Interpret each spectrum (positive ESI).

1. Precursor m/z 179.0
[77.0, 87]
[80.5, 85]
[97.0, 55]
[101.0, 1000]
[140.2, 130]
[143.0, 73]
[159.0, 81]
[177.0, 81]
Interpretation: Ion formula probably C4H12NaO2S2+. This ion alone may not settle the call. Eluted at 423 s.

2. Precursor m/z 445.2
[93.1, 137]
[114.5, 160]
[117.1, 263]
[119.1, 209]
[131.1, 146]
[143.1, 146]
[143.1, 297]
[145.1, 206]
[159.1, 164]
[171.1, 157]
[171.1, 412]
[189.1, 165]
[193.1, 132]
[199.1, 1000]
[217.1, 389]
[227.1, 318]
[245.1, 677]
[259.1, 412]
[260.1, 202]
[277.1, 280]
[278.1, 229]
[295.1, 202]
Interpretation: Ion formula probably C21H33O10+. This ion alone may not settle the call. Eluted at 156 s.

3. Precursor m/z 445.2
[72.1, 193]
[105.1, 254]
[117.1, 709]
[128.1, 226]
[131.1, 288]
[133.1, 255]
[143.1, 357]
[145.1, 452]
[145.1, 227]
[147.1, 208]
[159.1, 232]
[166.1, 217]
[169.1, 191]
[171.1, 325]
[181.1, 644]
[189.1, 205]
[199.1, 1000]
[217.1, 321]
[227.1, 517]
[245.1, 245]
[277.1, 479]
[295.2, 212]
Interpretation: Ion formula probably C21H33O10+. This ion alone may not settle the call. Eluted at 120 s.

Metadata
Instrument: Maxis II HD Bruker q-TOF
Run details: run type: standard; material: 2-(2-acetyl-3,5-dihydroxyphenyl)acetic acid
Title: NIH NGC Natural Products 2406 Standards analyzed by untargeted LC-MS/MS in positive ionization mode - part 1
Tags: Natural Products, NIH, Standards, Spectral libraries, Pure compounds
Accession: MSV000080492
